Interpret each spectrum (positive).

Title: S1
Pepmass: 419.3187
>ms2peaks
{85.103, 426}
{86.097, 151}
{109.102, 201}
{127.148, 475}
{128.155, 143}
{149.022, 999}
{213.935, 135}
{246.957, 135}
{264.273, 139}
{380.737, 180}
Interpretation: Low-mass fragments fit 127.148 C9H19+, 86.097 C5H12N+. Commonly read as 86.097 (leucine or isoleucine immonium), though other structures fit. No confident formula. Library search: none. Retention 12.0 min.

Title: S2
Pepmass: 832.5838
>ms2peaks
{146.982, 167} C2H5NaO4P+
{184.075, 999}
{185.080, 69}
{647.505, 122}
{649.514, 130}
{650.525, 84} C37H74NNaO4P+
{771.497, 168}
{773.512, 145} C43H75NaO8P+ (C3H9N lost)
{830.574, 342}
{832.583, 444} C46H84NNaO8P+ precursor
Interpretation: Ion formula probably C46H84NNaO8P+. Class: Glycerophospholipids. A better scan would help confirm this. (p = 0.75). Retention 11.6 min.

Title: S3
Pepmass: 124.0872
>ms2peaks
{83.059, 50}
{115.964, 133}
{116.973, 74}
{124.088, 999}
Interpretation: Composition C6H10N3+; not identified further. A better scan would help confirm this. Retention 11.6 min.

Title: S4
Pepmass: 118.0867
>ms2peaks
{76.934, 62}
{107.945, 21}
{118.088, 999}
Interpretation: Ion formula probably C5H12NO2+. A better scan would help confirm this. Retention 12.4 min.

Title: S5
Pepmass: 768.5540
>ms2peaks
{164.010, 390}
{184.074, 999} C5H15NO4P+
{341.303, 308}
{624.508, 266}
{625.509, 264}
{627.535, 943} C41H71O4+
{628.540, 568} C41H72O4+•
{723.486, 204}
{766.539, 828}
{768.555, 943} C43H79NO8P+ precursor
Interpretation: Ion formula probably C43H79NO8P+. Class: Glycerophospholipids. (p = 0.83). Retention 12.2 min.

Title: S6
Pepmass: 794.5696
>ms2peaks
{117.092, 392} C6H13O2+
{175.133, 251} C9H19O3+
{184.075, 999} C5H15NO4P+
{291.216, 236} C15H31O5+
{651.534, 208}
{653.552, 596} C43H73O4+
{790.552, 201}
{791.553, 239}
{792.549, 185}
{794.568, 236} C45H81NO8P+ precursor
Interpretation: Ion formula probably C45H81NO8P+. Class: Glycerophospholipids. (p = 0.80). Retention 12.0 min.

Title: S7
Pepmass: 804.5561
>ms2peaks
{146.982, 102}
{184.074, 999} C5H15NO4P+
{185.075, 89}
{504.344, 38}
{603.539, 59}
{625.514, 93}
{626.515, 47}
{749.517, 90}
{801.548, 85}
{804.556, 157} C46H79NO8P+ precursor
Interpretation: Probably PC 38:7, C46H78NO8P, as [M+H]+. A better scan would help confirm this. (p = 0.88). Retention 12.3 min.

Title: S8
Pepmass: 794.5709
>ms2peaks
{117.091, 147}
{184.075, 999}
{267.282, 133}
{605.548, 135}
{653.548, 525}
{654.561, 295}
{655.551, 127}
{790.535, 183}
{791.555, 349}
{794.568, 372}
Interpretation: Composition C45H81NO8P+; not identified further. Retention 12.0 min.

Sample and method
Organism or sample type: Mus musculus
Instrument: Bruker impact HD (Q-TOF)
Preparation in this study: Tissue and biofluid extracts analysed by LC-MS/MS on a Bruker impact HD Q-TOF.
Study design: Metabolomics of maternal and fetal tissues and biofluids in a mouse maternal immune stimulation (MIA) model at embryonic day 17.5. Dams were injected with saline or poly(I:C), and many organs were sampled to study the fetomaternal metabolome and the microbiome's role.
This injection: treatment: saline (vehicle control); material: fetal intestine; time: embryonic day 17.5
Title: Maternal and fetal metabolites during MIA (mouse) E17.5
